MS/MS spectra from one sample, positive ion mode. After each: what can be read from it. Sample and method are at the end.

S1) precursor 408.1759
[245.1117,1.000] "C10H17N2O5+"
[136.0744,0.167] "C8H10NO+"
[213.1219,0.120] "C10H17N2O3+"
[159.0885,0.105]
[147.0418,0.049]
[137.0828,0.046]
[247.1062,0.044] "C13H15N2O3+"
[233.1201,0.040]
[163.0849,0.039]
[246.1053,0.039]
[337.1110,0.037]
[355.1588,0.037]
[150.0242,0.033]
[214.1147,0.032]
[313.0270,0.032]
[70.0668,0.031]
[94.0433,0.031]
[241.1456,0.031]
[279.1386,0.031]
[351.1221,0.029]
[91.0572,0.028]
[203.1230,0.028]
[231.0968,0.028]
[362.2331,0.028]
[130.0779,0.027]
[148.0640,0.027]
[175.1098,0.025]
[215.1232,0.025]
[235.1258,0.025]
What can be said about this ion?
Likely formula C19H25N3O7 ([M+H]+, ion C19H26N3O7+). Estimated probability 0.71. RT = 109 s.
Chance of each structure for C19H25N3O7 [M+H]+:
  0.21 Tyr-Pro-Glu, NC(Cc1ccc(O)cc1)C(=O)N1CCCC1C(=O)NC(CCC(=O)O)C(=O)O
  0.79 something else

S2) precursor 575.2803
[331.1610,1.000]
[428.2122,0.995]
[217.1303,0.546] "C8H17N4O3+"
[245.1319,0.395] "C19H17+"
[244.1288,0.267] "C10H18N3O4+"
[215.1404,0.205] "C10H19N2O3+"
[234.1063,0.183] "C8H16N3O5+"
[120.0824,0.180] "C8H10N+"
[246.1345,0.180]
[332.1574,0.170]
[430.2109,0.146]
[233.1246,0.141] "C8H17N4O4+"
[314.1393,0.141]
[147.0802,0.133] "C10H11O+"
[410.1948,0.131]
[199.1068,0.128] "C9H15N2O3+"
[197.1263,0.126]
[268.1045,0.126]
[226.1255,0.123]
[216.0945,0.119]
[373.1609,0.119]
[213.1102,0.109]
[374.3316,0.106]
[187.1094,0.099] "C8H15N2O3+"
[378.7845,0.099]
[229.1089,0.096]
[106.0558,0.094]
[148.0636,0.094]
[122.0986,0.091]
[126.0603,0.091]
[429.2097,0.089]
[310.1026,0.086]
[360.1522,0.084]
[470.2421,0.084] "C24H32N5O5+"
[179.0715,0.081] "C10H11O3+"
[198.1260,0.081]
What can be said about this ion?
[M+H]+ of C27H38N6O8; a weak lead is NC(=O)CCC(NC(=O)C1CCCN1C(=O)C1CCCN1C(=O)C(N)Cc1ccccc1)C(=O)NC(CO)C(=O)O or something close to it. Class: Polypeptides. A better scan would help confirm this. Estimated probability 0.66. RT = 118 s.
Chance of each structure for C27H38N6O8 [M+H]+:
  0.66 NC(=O)CCC(NC(=O)C1CCCN1C(=O)C1CCCN1C(=O)C(N)Cc1ccccc1)C(=O)NC(CO)C(=O)O
  0.34 something else

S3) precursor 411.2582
[213.1228,1.000] "C10H17N2O3+"
[244.1296,0.569] "C10H18N3O4+"
[147.0755,0.199] "C5H11N2O3+"
[70.0657,0.165] "C4H8N+"
[171.1479,0.159] "C9H19N2O+"
[227.1042,0.101] "C10H15N2O4+"
[214.1199,0.086]
[245.1131,0.084] "C10H17N2O5+"
[72.0818,0.083] "C4H10N+"
[143.1192,0.079] "C7H15N2O+"
[116.0702,0.067] "C5H10NO2+"
[197.1182,0.065] "C11H17O3+"
[130.0522,0.062]
[153.1041,0.050] "C8H13N2O+"
[86.0971,0.045] "C5H12N+"
[199.1099,0.044]
[208.0954,0.044]
[215.1277,0.044]
[263.1140,0.044]
[136.0748,0.042] "C8H10NO+"
[266.1561,0.042] "C18H20NO+"
[294.1274,0.041]
[249.1252,0.037]
[183.1547,0.036]
[135.0681,0.035]
[178.1258,0.035]
[209.1265,0.035]
[229.1449,0.033]
[179.0969,0.031]
[212.1423,0.031]
[259.1227,0.030]
[83.0607,0.028]
[129.1055,0.028]
[202.1254,0.028]
[282.9969,0.028]
[299.1224,0.028]
Which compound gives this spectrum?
[M+H]+ of C20H34N4O5; a weak lead is CC(C)C(N)C(=O)NC(C(=O)N1CCCC1C(=O)N1CCCC1C(=O)O)C(C)C or something close to it. A better scan would help confirm this. Estimated probability 0.58. RT = 115 s.
Chance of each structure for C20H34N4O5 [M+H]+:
  0.58 CC(C)C(N)C(=O)NC(C(=O)N1CCCC1C(=O)N1CCCC1C(=O)O)C(C)C
  0.42 something else

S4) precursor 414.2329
[244.1276,1.000]
[213.1220,0.762] "C10H17N2O3+"
[147.0775,0.458] "C5H11N2O3+"
[245.1329,0.147]
[243.1327,0.103]
[130.0497,0.099] "C5H8NO3+"
[214.1269,0.080]
[198.1455,0.072]
[280.0447,0.067]
[149.0810,0.065]
[307.0897,0.063]
[235.1161,0.062]
[268.1626,0.062]
[267.1406,0.060]
[143.1164,0.058]
[118.0890,0.056]
[172.0615,0.056]
[141.0667,0.055] "C6H9N2O2+"
[203.1082,0.053] "C13H15O2+"
[175.1183,0.051] "C6H15N4O2+"
[238.1263,0.051] "C9H20NO6+"
[152.0374,0.050]
[201.1204,0.050]
[86.0990,0.048]
[391.2151,0.048]
[227.1269,0.046]
[311.2141,0.046]
[363.1558,0.046]
[156.0800,0.044] "C11H10N+"
[181.0897,0.044]
[279.0802,0.044]
[288.1344,0.044] "C15H18N3O3+"
[173.0830,0.043] "C9H9N4+"
[202.1069,0.043]
[277.1614,0.043] "C13H25O6+"
[171.1068,0.041]
Identity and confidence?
Best ion formula, uncertain: C18H32N5O6+. A better scan would help confirm this. Estimated probability 0.65. RT = 112 s

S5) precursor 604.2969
[261.1232,1.000] "C14H17N2O3+"
[326.1712,0.958]
[233.1315,0.923] "C18H17+"
[227.1040,0.828]
[489.2308,0.812] "C24H33N4O7+"
[197.1295,0.718] "C10H17N2O2+"
[169.1359,0.702]
[244.1293,0.700] "C10H18N3O4+"
[136.0758,0.554] "C8H10NO+"
[360.1928,0.545]
[441.2339,0.400]
[245.1191,0.249] "C15H17O3+"
[604.2960,0.242] "C29H42N5O9+ (precursor)"
[327.1746,0.221]
[342.1812,0.211]
[293.1176,0.184] "C19H17O3+"
[461.2389,0.184]
[229.1201,0.179]
[116.0712,0.158] "C5H10NO2+"
[262.1282,0.149]
[234.1331,0.142]
[201.1228,0.139] "C9H17N2O3+"
[147.0771,0.132] "C5H11N2O3+"
[444.2260,0.125]
[491.2335,0.125]
[314.1758,0.111] "C19H24NO3+"
[361.2034,0.111]
[442.2353,0.107]
[209.0995,0.105]
[485.2773,0.105]
[198.1264,0.102] "C14H16N+"
[181.0991,0.098]
[228.1181,0.098] "C6H18N3O6+"
[362.1741,0.098]
[70.0635,0.095] "C4H8N+"
[343.1924,0.093]
Identity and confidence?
Likely beta-casochemotide-1, CC(C)C(NC(=O)C1CCCN1C(=O)C(N)Cc1ccc(O)cc1)C(=O)NC(CCC(=O)O)C(=O)N1CCCC1C(=O)O or a close isomer (C29H41N5O9, [M+H]+). Class: Polypeptides. Estimated probability 0.72. RT = 135 s.
Chance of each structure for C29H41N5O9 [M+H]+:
  0.72 beta-casochemotide-1, CC(C)C(NC(=O)C1CCCN1C(=O)C(N)Cc1ccc(O)cc1)C(=O)NC(CCC(=O)O)C(=O)N1CCCC1C(=O)O
  0.28 something else

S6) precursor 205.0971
[146.0597,1.000] "C9H8NO+ loss of C2H5NO"
[118.0654,0.900] "C8H8N+ loss of C3H5NO2"
[143.0706,0.595]
[115.0567,0.501]
[144.0807,0.385] "C10H10N+ loss of CH3NO2"
[147.0616,0.331]
[159.0884,0.308]
[170.0609,0.256] "C11H8NO+ loss of H2O + NH3"
[132.0826,0.239] "C9H10N+ loss of C2H3NO2"
[117.0640,0.197] "C4H9N2O2+ loss of C7H4"
[130.0623,0.194]
[142.0658,0.160] "C10H8N+ loss of CH5NO2"
[188.0669,0.111]
[91.0539,0.094] "C7H7+"
[110.0640,0.085]
[116.0530,0.085]
[133.0533,0.083]
[155.0603,0.083] "C10H7N2+ loss of CH6O2"
[160.0804,0.068]
[145.0847,0.066]
[161.0807,0.054]
Which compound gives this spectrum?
Likely formula C11H12N2O2 ([M+H]+, ion C11H13N2O2+). Estimated probability 0.73. RT = 105 s.
Chance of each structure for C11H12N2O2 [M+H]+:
  0.20 Tryptophan, NC(Cc1c[nH]c2ccccc12)C(=O)O
  0.80 something else

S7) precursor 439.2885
[211.1447,1.000] "C11H19N2O2+"
[229.1546,0.699] "C11H21N2O3+"
[183.1485,0.564] "C10H19N2O+"
[326.2028,0.378]
[213.1245,0.192] "C10H17N2O3+"
[230.1496,0.121] "C10H20N3O3+"
[70.0670,0.118] "C4H8N+"
[189.1027,0.115] "C11H13N2O+"
[236.1344,0.112]
[221.1205,0.110]
[304.1377,0.107]
[308.1528,0.107] "C16H22NO5+"
[205.0816,0.104] "C7H13N2O5+"
[101.0810,0.101]
[129.1130,0.101] "C5H13N4+"
[199.1732,0.099]
[181.1332,0.096] "C10H17N2O+"
[152.0850,0.093]
[294.1279,0.093]
[141.1050,0.090]
[240.0884,0.090] "C11H14NO5+"
[264.0769,0.090]
[366.1146,0.090]
[124.0787,0.085]
[197.1321,0.085] "C15H17+"
[201.1030,0.085] "C12H13N2O+"
[235.1266,0.082] "C9H19N2O5+"
[307.2136,0.082]
[86.0971,0.079] "C5H12N+"
[209.0531,0.079] "C9H9N2O4+"
[102.0574,0.074]
[120.0717,0.074]
[421.2744,0.074]
[160.0956,0.071]
[200.1317,0.071]
[259.1078,0.071]
What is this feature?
Likely formula C22H38N4O5 ([M+H]+, ion C22H39N4O5+). A better scan would help confirm this. Estimated probability 0.83. RT = 133 s.
Chance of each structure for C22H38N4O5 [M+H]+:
  0.06 CCC(C)C(N)C(=O)N1CCCC1C(=O)NC(CC(C)C)C(=O)N1CCCC1C(=O)O (in silico)
  0.05 CC(C)CC(N)C(=O)N1CCCC1C(=O)NC(CC(C)C)C(=O)N1CCCC1C(=O)O (in silico)
  0.03 CCC(C)C(NC(=O)C1CCCN1C(=O)C(N)CC(C)C)C(=O)N1CCCC1C(=O)O (in silico)
  0.86 something else

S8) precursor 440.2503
[212.1032,1.000] "C9H14N3O3+"
[229.1518,0.741]
[183.1477,0.396]
[167.0802,0.386]
[184.1081,0.333] "C8H14N3O2+"
[230.1145,0.304] "C9H16N3O4+"
[195.0741,0.285]
[327.1697,0.281]
[326.1807,0.277] "C14H24N5O4+"
[196.0618,0.228]
[211.1421,0.218]
[213.0997,0.213]
[197.1241,0.199] "C5H17N4O4+"
[310.1375,0.187] "C14H20N3O5+"
[325.1867,0.135] "C15H25N4O4+"
[214.0966,0.113] "C12H12N3O+"
[171.0781,0.109] "C7H11N2O3+"
[309.1528,0.099] "C14H21N4O4+"
[286.1800,0.090] "C18H24NO2+"
[125.0745,0.082]
[123.1149,0.080]
[308.1592,0.078]
[117.0510,0.076]
[227.1063,0.076] "C15H15O2+"
[244.1646,0.076] "C11H22N3O3+"
[185.1667,0.074] "C10H21N2O+"
[241.1263,0.072]
[325.9932,0.070]
[335.1952,0.068]
[339.8442,0.068]
[155.1263,0.066]
[239.1450,0.066] "C17H19O+"
[353.1145,0.066]
[243.1299,0.064] "C6H19N4O6+"
[86.0935,0.062]
[199.0651,0.062]
What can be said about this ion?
Best ion formula, uncertain: C20H34N5O6+. Possibly formed in the source. Estimated probability 0.56. RT = 124 s

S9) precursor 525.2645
[244.1287,1.000] "C10H18N3O4+"
[197.1273,0.157] "C10H17N2O2+"
[217.1177,0.150]
[211.1439,0.135] "C11H19N2O2+"
[147.0779,0.120] "C5H11N2O3+"
[314.1767,0.109] "C19H24NO3+"
[70.0675,0.104]
[312.1832,0.087]
[523.1985,0.068]
[169.1291,0.065]
[315.1749,0.065]
[120.0792,0.064] "C8H10N+"
[504.2023,0.058]
[251.1163,0.057]
[245.1270,0.055]
[449.3053,0.055]
[269.0726,0.054]
[259.0773,0.048]
[255.1599,0.046]
[355.1605,0.046]
[416.2270,0.046]
[282.1084,0.045] "C12H16N3O5+"
[332.1454,0.044]
[341.2212,0.044]
[203.1010,0.042]
[393.0976,0.042]
[187.1097,0.041]
[196.0553,0.041] "C4H10N3O6+"
[359.1776,0.041] "C16H27N2O7+"
[173.1257,0.039]
[234.1018,0.039]
[376.1598,0.039]
[507.2986,0.039]
[141.0630,0.038]
[215.0868,0.038]
[281.1457,0.038]
Annotation?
Likely formula C23H36N6O8 ([M+H]+, ion C23H37N6O8+). A better scan would help confirm this. Estimated probability 0.72. RT = 135 s

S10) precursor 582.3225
[215.1386,1.000] "C10H19N2O3+"
[582.3249,0.798] "C26H44N7O8+ (precursor)"
[129.1028,0.768] "C6H13N2O+"
[240.1306,0.537] "C6H18N5O5+"
[465.2393,0.393] "C22H33N4O7+"
[351.1677,0.327] "C16H23N4O5+"
[343.2264,0.234]
[195.1032,0.149] "C11H15O3+"
[368.1954,0.143] "C16H26N5O5+"
[239.1447,0.134]
[167.0815,0.124] "C8H11N2O2+"
[226.1597,0.124]
[536.3181,0.124] "C25H42N7O6+ loss of CH2O2"
[565.2969,0.101] "C26H41N6O8+ loss of NH3"
[84.0802,0.099] "C5H10N+"
[483.2713,0.086]
[254.1547,0.068]
[216.1442,0.058]
[241.1395,0.056]
[111.0894,0.055]
[222.1237,0.055] "C11H16N3O2+"
[333.1586,0.055] "C16H21N4O4+"
[566.2838,0.055]
[101.1063,0.053] "C5H13N2+"
[206.0497,0.053]
[198.0856,0.051]
[437.2443,0.051]
[116.0683,0.050]
[225.1209,0.050]
[227.7564,0.050]
[369.1989,0.050]
[102.0571,0.048]
[233.1363,0.048]
[175.1184,0.046] "C6H15N4O2+"
[344.2289,0.046]
[434.1522,0.046]
What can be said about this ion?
Likely formula C26H43N7O8 ([M+H]+, ion C26H44N7O8+). Class: Polypeptides. A better scan would help confirm this. Estimated probability 0.86. RT = 107 s.
Chance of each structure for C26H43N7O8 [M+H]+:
  0.14 CC(C)C(NC(=O)C1CCCN1C(=O)C(CCCCN)NC(=O)C(CCC(N)=O)NC(=O)C1CCC(=O)N1)C(=O)O (in silico)
  0.86 something else

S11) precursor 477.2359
[229.1553,1.000] "C11H21N2O3+"
[214.0555,0.420]
[151.0615,0.408]
[150.0562,0.308] "C8H8NO2+"
[249.0948,0.265]
[157.0994,0.219] "C12H13+"
[230.1587,0.195]
[168.0655,0.149] "C8H10NO3+"
[231.0788,0.145]
[210.1180,0.134]
[217.0840,0.097]
[74.0616,0.095] "C3H8NO+"
[221.1045,0.078]
[268.1319,0.071]
[312.1920,0.068]
[86.0970,0.063] "C5H12N+"
[297.1526,0.062]
[187.0803,0.057]
[378.1254,0.057]
[171.0766,0.055] "C7H11N2O3+"
[247.1362,0.055] "C12H23O3S+"
[136.0776,0.054]
[185.0838,0.054]
[120.0786,0.052]
[101.0745,0.051]
[263.1246,0.051]
[296.0657,0.051]
[297.0757,0.051] "C9H17N2O7S+"
[69.0374,0.049]
[192.1011,0.049] "C11H14NO2+"
[211.1503,0.049]
[226.1532,0.049] "C11H20N3O2+"
[233.1173,0.049] "C14H17O3+"
[242.0577,0.049]
[245.0690,0.049]
[224.0207,0.048]
Annotation?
Likely formula C20H36N4O7S ([M+H]+, ion C20H37N4O7S+). Estimated probability 0.81. RT = 122 s

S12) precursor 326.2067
[183.1487,1.000] "C10H19N2O+"
[70.0676,0.375]
[229.1543,0.352] "C11H21N2O3+ loss of C5H7NO"
[213.1235,0.327] "C10H17N2O3+"
[116.0728,0.253]
[86.0964,0.210] "C5H12N+"
[208.1077,0.183] "C10H14N3O2+"
[276.1691,0.176] "C15H22N3O2+ loss of CH6O2"
[322.1784,0.163]
[226.1185,0.113] "C10H16N3O3+"
[181.0962,0.109] "C9H13N2O2+"
[190.0312,0.109]
[321.1888,0.106]
[180.1195,0.101]
[215.1391,0.098] "C10H19N2O3+"
[209.0963,0.085]
[185.1672,0.071]
[72.0818,0.070] "C4H10N+"
[199.1131,0.063] "C14H15O+"
[217.1273,0.058]
[172.0432,0.057]
[184.1511,0.047]
[207.0972,0.046]
[195.0474,0.042]
[251.1508,0.042]
[111.0560,0.041] "C5H7N2O+"
[152.0949,0.040]
[211.1522,0.040]
[149.0734,0.038]
[180.0423,0.037]
[198.1217,0.037]
[296.1488,0.036]
[201.1116,0.035]
[277.1713,0.035]
[173.0413,0.033]
[192.0946,0.033]
Identity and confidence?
Best ion formula, uncertain: C16H28N3O4+. A better scan would help confirm this. Estimated probability 0.77. RT = 126 s.
Chance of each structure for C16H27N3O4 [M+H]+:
  0.22 Ile-Pro-Pro, CCC(C)C(N)C(=O)N1CCCC1C(=O)N1CCCC1C(=O)O
  0.18 Leu-Pro-Pro, CC(C)CC(N)C(=O)N1CCCC1C(=O)N1CCCC1C(=O)O
  0.05 Pro-Ile-Pro, CCC(C)C(NC(=O)C1CCCN1)C(=O)N1CCCC1C(=O)O
  0.04 Pro-Leu-Pro, CC(C)CC(NC(=O)C1CCCN1)C(=O)N1CCCC1C(=O)O
  0.51 something else

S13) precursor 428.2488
[244.1277,1.000]
[217.1178,0.410] "C9H17N2O4+"
[147.0752,0.223]
[183.1473,0.217]
[86.1000,0.165]
[215.1445,0.142] "C15H19O+"
[197.1255,0.137] "C5H17N4O4+"
[314.1774,0.133]
[203.1108,0.112]
[227.1071,0.108] "C15H15O2+"
[173.1333,0.100] "C13H17+"
[157.1330,0.094] "C8H17N2O+"
[70.0668,0.077] "C4H8N+"
[245.1441,0.077]
[101.0679,0.067]
[156.1119,0.067] "C7H14N3O+"
[227.9584,0.067]
[181.0812,0.065] "C5H13N2O5+"
[211.1215,0.065] "C14H15N2+"
[397.9130,0.065]
[312.1594,0.063]
[356.1808,0.060] "C16H26N3O6+ loss of C3H8N2"
[116.0820,0.058] "C4H10N3O+"
[231.0872,0.056]
[241.0764,0.056]
[389.2131,0.056]
[150.0789,0.054]
[407.1515,0.052]
[112.1197,0.050]
[213.1273,0.050] "C15H17O+"
[132.0845,0.048]
[385.1744,0.048]
[84.0802,0.046] "C5H10N+"
[166.0942,0.046]
[222.1257,0.046]
[170.0589,0.044] "C11H8NO+"
Best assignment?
Likely formula C19H33N5O6 ([M+H]+, ion C19H34N5O6+). Class: Polypeptides. A better scan would help confirm this. Estimated probability 0.83. RT = 113 s.
Chance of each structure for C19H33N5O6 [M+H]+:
  0.11 CCC(C)C(NC(=O)C(C)N)C(=O)N1CCCC1C(=O)NC(CCC(N)=O)C(=O)O (in silico)
  0.07 CC(C)CC(NC(=O)C(C)N)C(=O)N1CCCC1C(=O)NC(CCC(N)=O)C(=O)O (in silico)
  0.82 something else

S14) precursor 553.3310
[244.1295,1.000] "C10H18N3O4+"
[211.1427,0.340]
[183.1463,0.222]
[212.1045,0.174]
[245.1293,0.135] "C14H17N2O2+"
[147.0776,0.106] "C5H11N2O3+"
[229.1513,0.086]
[310.2143,0.084]
[213.1278,0.072] "C15H17O+"
[215.1406,0.067]
[227.1021,0.064]
[327.1644,0.064]
[292.1986,0.062]
[197.1295,0.049] "C10H17N2O2+"
[314.1722,0.048]
[343.1940,0.048]
[321.2000,0.042]
[241.1566,0.037]
[322.1832,0.037]
[129.0620,0.035]
[340.2200,0.035]
[169.1391,0.034]
[210.0770,0.031]
[235.8011,0.031]
[195.1120,0.029]
[395.4886,0.029]
[203.0982,0.027]
[240.0880,0.027]
[315.7286,0.027]
[125.0700,0.027]
[354.6670,0.027]
[208.0990,0.026]
[115.0885,0.025]
[284.2205,0.025]
[290.1399,0.025]
[230.1295,0.024]
What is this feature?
[M+H]+ of C26H44N6O7; a weak lead is CC(C)CC(N)C(=O)N1CCCC1C(=O)NC(C(=O)N1CCCC1C(=O)NC(CCC(N)=O)C(=O)O)C(C)C or something close to it. Estimated probability 0.51. RT = 126 s.
Chance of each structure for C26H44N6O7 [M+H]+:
  0.43 CC(C)CC(N)C(=O)N1CCCC1C(=O)NC(C(=O)N1CCCC1C(=O)NC(CCC(N)=O)C(=O)O)C(C)C
  0.07 CCC(C)C(N)C(=O)N1CCCC1C(=O)NC(C(=O)N1CCCC1C(=O)NC(CCC(N)=O)C(=O)O)C(C)C (in silico)
  0.50 something else

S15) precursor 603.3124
[244.1291,1.000] "C10H18N3O4+"
[169.1341,0.163] "C9H17N2O+"
[197.1297,0.151] "C10H17N2O2+"
[227.1023,0.109]
[360.1898,0.106]
[136.0781,0.086]
[147.0776,0.086] "C5H11N2O3+"
[261.1242,0.082] "C14H17N2O3+"
[233.1288,0.075] "C13H17N2O2+"
[407.1919,0.067]
[245.1239,0.062] "C9H17N4O4+"
[603.3162,0.050] "C29H43N6O8+ (precursor)"
[457.2361,0.046]
[408.1895,0.041]
[70.0674,0.038]
[504.2489,0.031]
[262.1296,0.030]
[301.1213,0.027]
[326.1618,0.026]
[287.1404,0.025]
[418.1862,0.025]
[361.1959,0.024]
[390.1702,0.023]
[230.0868,0.021]
[307.3026,0.021]
[140.8627,0.021]
[226.1214,0.021]
[295.1780,0.021]
[198.1307,0.020]
Which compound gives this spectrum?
Likely CC(C)C(N)C(=O)N1CCCC1C(=O)NC(Cc1ccc(O)cc1)C(=O)N1CCCC1C(=O)NC(CCC(N)=O)C(=O)O or a close isomer (C29H42N6O8, [M+H]+). Class: Polypeptides. Estimated probability 0.75. RT = 124 s.
Chance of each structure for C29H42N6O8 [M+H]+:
  0.75 CC(C)C(N)C(=O)N1CCCC1C(=O)NC(Cc1ccc(O)cc1)C(=O)N1CCCC1C(=O)NC(CCC(N)=O)C(=O)O
  0.25 something else

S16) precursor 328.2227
[215.1384,1.000] "C10H19N2O3+"
[229.1539,0.246] "C11H21N2O3+ loss of C5H9NO"
[183.1486,0.192] "C10H19N2O+"
[70.0678,0.166]
[213.1223,0.095] "C10H17N2O3+"
[116.0712,0.093] "C5H10NO2+"
[86.0973,0.092] "C5H12N+"
[216.1389,0.083]
[98.0617,0.079] "C5H8NO+"
[185.1645,0.050] "C10H21N2O+"
[184.1571,0.045]
[276.1600,0.042]
[209.0934,0.040]
[211.1450,0.033]
[169.1389,0.031]
[226.1093,0.031]
[179.1143,0.028]
[188.0873,0.028]
[190.0330,0.026]
[172.0536,0.025]
[191.0328,0.025]
[208.1011,0.025]
[218.1166,0.025]
[129.0985,0.023]
[130.0635,0.023]
[166.1276,0.023]
[175.0430,0.023]
[193.0677,0.022]
[197.1313,0.022]
[320.6525,0.022]
[100.0200,0.021]
[128.1082,0.021]
[199.1055,0.021]
[206.0927,0.021]
[296.0748,0.021]
Identity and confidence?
[M+H]+ of C16H29N3O4; a weak lead is CCC(C)C(NC(=O)C1CCCN1C(=O)C(N)C(C)C)C(=O)O or something close to it. Estimated probability 0.52. RT = 132 s.
Chance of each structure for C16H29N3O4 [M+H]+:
  0.29 Ile-Pro-Val, CCC(C)C(N)C(=O)N1CCCC1C(=O)NC(C(=O)O)C(C)C
  0.10 Leu-Pro-Val, CC(C)CC(N)C(=O)N1CCCC1C(=O)NC(C(=O)O)C(C)C
  0.03 CCC(C)C(NC(=O)C1CCCN1C(=O)C(N)C(C)C)C(=O)O
  0.58 something else

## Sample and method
Sample origin: Pseudomonas aeruginosa
Mass spectrometer: microTOF LC
Preparation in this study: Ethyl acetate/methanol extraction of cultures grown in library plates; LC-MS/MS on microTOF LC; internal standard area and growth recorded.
Extract: ethyl acetate/methanol
Genotype: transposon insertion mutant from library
Strain: PA14
Dataset: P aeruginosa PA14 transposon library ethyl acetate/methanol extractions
